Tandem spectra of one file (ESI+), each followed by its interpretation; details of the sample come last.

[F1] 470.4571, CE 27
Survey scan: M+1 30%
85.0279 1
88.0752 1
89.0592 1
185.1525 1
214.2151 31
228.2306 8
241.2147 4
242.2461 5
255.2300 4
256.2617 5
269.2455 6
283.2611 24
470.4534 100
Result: Tentatively the lipid Cer 29:0;O2 (C29H59NO3, [M+H]+). This scan alone may not settle the call. Observed at 472 s.
Fragment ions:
- 214.2151 C13H28NO+
- 228.2306 C14H30NO+
- 241.2147 C15H29O2+
- 242.2461 C15H32NO+
- 255.2300 C16H31O2+
- 256.2617 C16H34NO+
- 269.2455 C17H33O2+
- 283.2611 C18H35O2+
- 470.4534 C29H60NO3+ precursor

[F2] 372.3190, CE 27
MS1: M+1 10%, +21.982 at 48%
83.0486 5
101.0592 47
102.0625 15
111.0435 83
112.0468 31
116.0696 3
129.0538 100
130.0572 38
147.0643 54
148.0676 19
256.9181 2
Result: [M+H]+ of C22H42O4, probably Di(2-ethylhexyl) adipate, CCCCC(CC)COC(=O)CCCCC(=O)OCC(CC)CCCC. Likely class: Fatty Acyls. The selected precursor is its M+1 isotope peak. Observed at 473 s.

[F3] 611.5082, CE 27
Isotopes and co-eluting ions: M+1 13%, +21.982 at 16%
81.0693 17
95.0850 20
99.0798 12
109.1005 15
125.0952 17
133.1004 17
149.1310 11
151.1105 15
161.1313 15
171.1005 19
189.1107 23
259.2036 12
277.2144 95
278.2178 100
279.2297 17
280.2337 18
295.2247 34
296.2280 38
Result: Ion C36H68NO6+, likely [M+NH4]+ of C36H64O6; structure open. The selected precursor is its M+1 isotope peak. Observed at 474 s.

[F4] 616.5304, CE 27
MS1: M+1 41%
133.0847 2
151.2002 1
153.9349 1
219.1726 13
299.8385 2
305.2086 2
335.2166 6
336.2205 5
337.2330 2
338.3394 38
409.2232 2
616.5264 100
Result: Tentative composition C39H70NO4+. Observed at 475 s.
Chance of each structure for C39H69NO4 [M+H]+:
- 0.10 CCCCCCCCCCCCCCCCCCCC(=O)NCCOC(=O)CCc1cc(C(C)(C)C)c(O)c(C(C)(C)C)c1 (in silico)
- 0.90 something else
Fragment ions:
- 219.1726 C15H23O+
- 305.2086 C19H29O3+
- 338.3394 C22H44NO+
- 616.5264 C39H70NO4+ precursor

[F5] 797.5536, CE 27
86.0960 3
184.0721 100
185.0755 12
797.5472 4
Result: Probably PC 36:5;O, C44H78NO9P, as [M+H]+. The selected precursor is its M+1 isotope peak. Observed at 480 s.

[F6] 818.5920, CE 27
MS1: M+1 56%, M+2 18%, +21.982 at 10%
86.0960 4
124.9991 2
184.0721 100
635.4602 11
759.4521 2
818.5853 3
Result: Probably PC 36:2;O2, C44H84NO10P, as [M+H]+. Observed at 481 s.
Fragment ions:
- 184.0721 C5H15NO4P+
- 635.4602 C34H68O8P+
- 818.5853 C44H85NO10P+ precursor

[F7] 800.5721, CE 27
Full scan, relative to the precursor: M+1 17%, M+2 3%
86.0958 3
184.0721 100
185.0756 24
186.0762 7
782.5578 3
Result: Tentatively the lipid PC 36:4;O (C44H80NO9P, [M+H]+). The selected precursor is its M+2 isotope peak. Observed at 481 s.

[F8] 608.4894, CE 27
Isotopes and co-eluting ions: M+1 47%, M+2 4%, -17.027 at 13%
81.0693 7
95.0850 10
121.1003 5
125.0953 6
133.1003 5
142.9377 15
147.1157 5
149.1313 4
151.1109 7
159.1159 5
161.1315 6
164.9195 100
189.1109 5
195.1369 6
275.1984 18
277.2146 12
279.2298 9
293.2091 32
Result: Fragments with one fitting formula: 161.1315 C12H17+, 151.1109 C10H15O+, 147.1157 C11H15+, 125.0953 C8H13O+, 121.1003 C9H13+, 95.0850 C7H11+, 81.0693 C6H9+. Observed at 484 s.

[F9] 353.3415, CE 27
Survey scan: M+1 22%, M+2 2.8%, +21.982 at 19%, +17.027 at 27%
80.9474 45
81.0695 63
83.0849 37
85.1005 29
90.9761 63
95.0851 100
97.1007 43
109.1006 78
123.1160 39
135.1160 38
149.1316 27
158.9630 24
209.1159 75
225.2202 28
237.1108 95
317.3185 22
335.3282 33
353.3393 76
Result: Ion C23H45O2+, likely [M+H]+ of C23H44O2; structure open. Observed at 486 s.
Chance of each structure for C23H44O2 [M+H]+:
- 0.11 tricosane-2,21-dione, CCC(=O)CCCCCCCCCCCCCCCCCCC(C)=O
- 0.89 something else
Fragment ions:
- 81.0695 C6H9+
- 83.0849 C6H11+
- 85.1005 C6H13+
- 95.0851 C7H11+
- 97.1007 C7H13+
- 109.1006 C8H13+
- 123.1160 C9H15+
- 135.1160 C10H15+
- 149.1316 C11H17+
- 225.2202 C15H29O+
- 317.3185 C23H41+ loss of 2 H2O
- 335.3282 C23H43O+ loss of H2O
- 353.3393 C23H45O2+ precursor

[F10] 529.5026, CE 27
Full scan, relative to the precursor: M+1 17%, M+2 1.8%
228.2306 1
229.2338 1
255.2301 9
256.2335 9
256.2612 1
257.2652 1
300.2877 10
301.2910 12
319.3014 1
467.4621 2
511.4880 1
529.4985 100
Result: Ion formula C32H66NO4+; adduct and structure open. The selected precursor is its M+1 isotope peak. Observed at 487 s.

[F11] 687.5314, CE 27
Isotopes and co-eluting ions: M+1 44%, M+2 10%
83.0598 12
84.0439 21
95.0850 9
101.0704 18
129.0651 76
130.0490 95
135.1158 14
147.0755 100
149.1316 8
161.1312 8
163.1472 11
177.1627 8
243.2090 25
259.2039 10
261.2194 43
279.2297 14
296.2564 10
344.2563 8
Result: [M+H]+ of C41H70N2O6; a weak lead is CCCCCC=CCC=CCCCCCCCC(=O)OC(C)CCCC=CCC=CCCCCCCCC(=O)NC(CCC(N)=O)C(=O)O or something close to it. Likely class: Carboxylic acids and derivatives. Observed at 488 s.
Chance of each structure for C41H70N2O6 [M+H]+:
- 0.24 CCCCCC=CCC=CCCCCCCCC(=O)OC(C)CCCC=CCC=CCCCCCCCC(=O)NC(CCC(N)=O)C(=O)O
- 0.04 CCCCCC=CCC=CCCCCCCCC(=O)OC(C=CCC=CCCCCC)CCCCCCC(=O)NC(CCC(N)=O)C(=O)O (in silico)
- 0.72 something else
Fragment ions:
- 83.0598 C4H7N2+
- 84.0439 C4H6NO+
- 95.0850 C7H11+
- 101.0704 C4H9N2O+
- 129.0651 C5H9N2O2+
- 130.0490 C5H8NO3+
- 135.1158 C10H15+
- 147.0755 C5H11N2O3+
- 149.1316 C11H17+
- 161.1312 C12H17+
- 163.1472 C12H19+
- 177.1627 C13H21+
- 243.2090 C18H27+
- 259.2039 C18H27O+
- 261.2194 C18H29O+
- 279.2297 C18H31O2+
- 296.2564 C18H34NO2+
- 344.2563 C22H34NO2+

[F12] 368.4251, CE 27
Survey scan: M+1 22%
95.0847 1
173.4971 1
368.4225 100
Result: Tentative composition C25H54N+. This scan alone may not settle the call. Observed at 489 s.

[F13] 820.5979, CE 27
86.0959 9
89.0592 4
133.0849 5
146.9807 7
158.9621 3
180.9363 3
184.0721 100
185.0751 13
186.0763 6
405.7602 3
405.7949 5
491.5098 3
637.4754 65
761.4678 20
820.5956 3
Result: Tentatively the lipid PC 36:2;O2 (C44H84NO10P, [M+H]+). The selected precursor is its M+2 isotope peak. The spectrum may be mixed. Observed at 490 s.

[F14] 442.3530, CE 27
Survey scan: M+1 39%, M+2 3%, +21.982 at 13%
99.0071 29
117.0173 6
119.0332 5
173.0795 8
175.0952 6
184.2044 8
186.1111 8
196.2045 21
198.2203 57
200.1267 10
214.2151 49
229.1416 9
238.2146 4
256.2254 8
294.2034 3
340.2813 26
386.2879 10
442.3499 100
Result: Tentative composition C25H48NO5+. Observed at 491 s.
Fragment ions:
- 99.0071 C4H3O3+
- 117.0173 C4H5O4+
- 119.0332 C4H7O4+
- 173.0795 C8H13O4+
- 175.0952 C8H15O4+
- 184.2044 C12H26N+
- 186.1111 C9H16NO3+
- 196.2045 C13H26N+
- 198.2203 C13H28N+
- 200.1267 C10H18NO3+
- 214.2151 C13H28NO+
- 229.1416 C12H21O4+
- 238.2146 C15H28NO+
- 256.2254 C15H30NO2+
- 386.2879 C21H40NO5+ loss of C4H8
- 442.3499 C25H48NO5+ precursor

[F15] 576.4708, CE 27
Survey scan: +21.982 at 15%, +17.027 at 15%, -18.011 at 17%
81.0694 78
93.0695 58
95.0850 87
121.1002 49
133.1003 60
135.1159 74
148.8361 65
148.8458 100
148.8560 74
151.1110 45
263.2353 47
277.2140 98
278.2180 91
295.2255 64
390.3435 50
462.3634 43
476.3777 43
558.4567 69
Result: Tentative composition C36H63O5+. The selected precursor is its M+1 isotope peak. Observed at 494 s.

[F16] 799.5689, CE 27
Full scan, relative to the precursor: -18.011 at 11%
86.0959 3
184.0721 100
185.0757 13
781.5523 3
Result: Probably PC 36:4;O, C44H80NO9P, as [M+H]+. The selected precursor is its M+1 isotope peak. Observed at 495 s.

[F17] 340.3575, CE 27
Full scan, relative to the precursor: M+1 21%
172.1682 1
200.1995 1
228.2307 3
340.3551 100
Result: [M+H]+ of C22H45NO; a weak lead is N-octyltetradecanamide, CCCCCCCCCCCCCC(=O)NCCCCCCCC or something close to it. Observed at 496 s.
Chance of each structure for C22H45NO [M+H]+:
- 0.41 N-octyltetradecanamide, CCCCCCCCCCCCCC(=O)NCCCCCCCC
- 0.04 N-decyldodecanamide, CCCCCCCCCCCC(=O)NCCCCCCCCCC
- 0.55 something else
Fragment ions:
- 172.1682 C10H22NO+
- 200.1995 C12H26NO+
- 228.2307 C14H30NO+
- 340.3551 C22H46NO+ precursor

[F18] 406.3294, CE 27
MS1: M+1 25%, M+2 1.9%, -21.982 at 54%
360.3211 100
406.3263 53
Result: Tentative composition C23H45NNaO3+. Observed at 497 s.
Chance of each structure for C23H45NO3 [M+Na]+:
- 0.15 Serinolamide A, CCCCCCCCCCCCCC=CCCC(=O)N(C)C(CO)COC
- 0.04 11-(dodecanoylamino)undecanoic acid, CCCCCCCCCCCC(=O)NCCCCCCCCCCC(=O)O
- 0.81 something else
Fragment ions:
- 360.3211 C22H43NNaO+ loss of CH2O2
- 406.3263 C23H45NNaO3+ precursor

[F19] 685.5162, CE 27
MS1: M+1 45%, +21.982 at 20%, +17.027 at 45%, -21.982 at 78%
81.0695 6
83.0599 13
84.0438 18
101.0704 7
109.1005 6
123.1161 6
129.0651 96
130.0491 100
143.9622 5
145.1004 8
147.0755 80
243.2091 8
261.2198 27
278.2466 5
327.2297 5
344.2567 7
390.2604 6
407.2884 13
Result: Ion C41H69N2O6+, likely [M+H]+ of C41H68N2O6; structure open. Observed at 497 s.
Chance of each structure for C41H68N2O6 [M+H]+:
- 0.30 CCC=CCC=CCC=CCCCCCCCC(=O)OC(C)CCCC=CCC=CCCCCCCCC(=O)NC(CCC(N)=O)C(=O)O
- 0.05 CCC=CCC=CCC=CCCCCCCCC(=O)OC(C=CCC=CCCCCC)CCCCCCC(=O)NC(CCC(N)=O)C(=O)O (in silico)
- 0.65 something else
Fragment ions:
- 81.0695 C6H9+
- 83.0599 C4H7N2+
- 84.0438 C4H6NO+
- 101.0704 C4H9N2O+
- 109.1005 C8H13+
- 123.1161 C9H15+
- 129.0651 C5H9N2O2+
- 130.0491 C5H8NO3+
- 145.1004 C11H13+
- 147.0755 C5H11N2O3+
- 243.2091 C18H27+
- 261.2198 C18H29O+
- 278.2466 C18H32NO+
- 327.2297 C22H31O2+
- 344.2567 C22H34NO2+
- 390.2604 C23H36NO4+
- 407.2884 C23H39N2O4+

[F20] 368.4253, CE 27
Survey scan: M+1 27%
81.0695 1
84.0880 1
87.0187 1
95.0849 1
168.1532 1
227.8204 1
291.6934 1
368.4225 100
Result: Tentative composition C25H54N+. Observed at 497 s.

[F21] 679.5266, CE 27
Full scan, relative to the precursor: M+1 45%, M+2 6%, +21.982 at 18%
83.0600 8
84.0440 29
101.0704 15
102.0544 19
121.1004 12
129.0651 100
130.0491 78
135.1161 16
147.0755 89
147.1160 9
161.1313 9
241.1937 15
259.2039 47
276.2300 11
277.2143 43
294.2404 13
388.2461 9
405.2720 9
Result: Fragments with one fitting formula: 161.1313 C12H17+, 147.1160 C11H15+, 147.0755 C5H11N2O3+, 135.1161 C10H15+, 130.0491 C5H8NO3+, 129.0651 C5H9N2O2+, 121.1004 C9H13+, 102.0544 C4H8NO2+, 101.0704 C4H9N2O+, 84.0440 C4H6NO+, 83.0600 C4H7N2+. Often a marker: 84.0440 (glutamate or glutamine fragment); isomers are possible. Observed at 498 s.

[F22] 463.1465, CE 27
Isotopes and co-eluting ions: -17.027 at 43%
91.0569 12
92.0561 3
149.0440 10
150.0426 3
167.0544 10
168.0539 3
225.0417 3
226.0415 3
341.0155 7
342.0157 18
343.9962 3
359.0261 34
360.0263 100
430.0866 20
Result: Reads as siloxane background ion. Observed at 498 s.

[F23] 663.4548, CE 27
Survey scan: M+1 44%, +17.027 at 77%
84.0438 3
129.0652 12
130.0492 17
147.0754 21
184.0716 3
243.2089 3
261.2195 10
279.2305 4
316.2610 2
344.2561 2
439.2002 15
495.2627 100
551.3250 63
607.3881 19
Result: Likely Tris(2,4-di-tert-butylphenyl)phosphate, CC(C)(C)c1ccc(OP(=O)(Oc2ccc(C(C)(C)C)cc2C(C)(C)C)Oc2ccc(C(C)(C)C)cc2C(C)(C)C)c(C(C)(C)C)c1 or a close isomer (C42H63O4P, [M+H]+). Likely class: Organic phosphoric acids and derivatives. Observed at 499 s.
Chance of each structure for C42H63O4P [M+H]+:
- 0.38 Tris(2,4-di-tert-butylphenyl)phosphate, CC(C)(C)c1ccc(OP(=O)(Oc2ccc(C(C)(C)C)cc2C(C)(C)C)Oc2ccc(C(C)(C)C)cc2C(C)(C)C)c(C(C)(C)C)c1
- 0.04 tris(3,5-ditert-butylphenyl) phosphate, CC(C)(C)c1cc(OP(=O)(Oc2cc(C(C)(C)C)cc(C(C)(C)C)c2)Oc2cc(C(C)(C)C)cc(C(C)(C)C)c2)cc(C(C)(C)C)c1
- 0.58 something else
Fragment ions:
- 261.2195 C18H29O+
- 439.2002 C26H32O4P+
- 495.2627 C30H40O4P+
- 551.3250 C34H48O4P+
- 607.3881 C38H56O4P+ loss of C4H8

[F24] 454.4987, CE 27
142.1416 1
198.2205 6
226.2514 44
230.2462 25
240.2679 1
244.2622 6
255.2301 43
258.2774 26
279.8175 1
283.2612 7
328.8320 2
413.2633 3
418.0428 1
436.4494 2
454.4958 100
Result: Tentative composition C30H64NO+. The spectrum may be mixed. Observed at 501 s.
Chance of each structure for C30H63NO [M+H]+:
- 0.06 N-hexadecyl-N-tetradecylhydroxylamine, CCCCCCCCCCCCCCCCN(O)CCCCCCCCCCCCCC
- 0.05 CCCCCCCCCCCCCCC[NH+]([O-])CCCCCCCCCCCCCCC (in silico)
- 0.89 something else
Fragment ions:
- 198.2205 C13H28N+
- 226.2514 C15H32N+
- 230.2462 C14H32NO+
- 244.2622 C15H34NO+
- 258.2774 C16H36NO+
- 454.4958 C30H64NO+ precursor

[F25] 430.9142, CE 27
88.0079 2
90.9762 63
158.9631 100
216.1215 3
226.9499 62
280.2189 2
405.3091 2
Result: Likely salt cluster ion: C6H6O12Na7+. Observed at 501 s.

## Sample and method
Species: Helicoverpa armigera
Acquired on: Thermo Fusion Tribrid Orbitrap
Study design: Helicoverpa armigera larvae were fed an artificial diet with or without a recombinant Capsicum annuum protease inhibitor (rCanPI-7). Whole larvae were sampled at early, mid and late response times for lipidomics to study metabolic and lipid adaptation to dietary protease inhibitor stress.
Treatment: artificial diet (control)
Time: mid response (12-24 h)
Method: positive mode
Material: whole larvae
Medium: artificial diet
Study: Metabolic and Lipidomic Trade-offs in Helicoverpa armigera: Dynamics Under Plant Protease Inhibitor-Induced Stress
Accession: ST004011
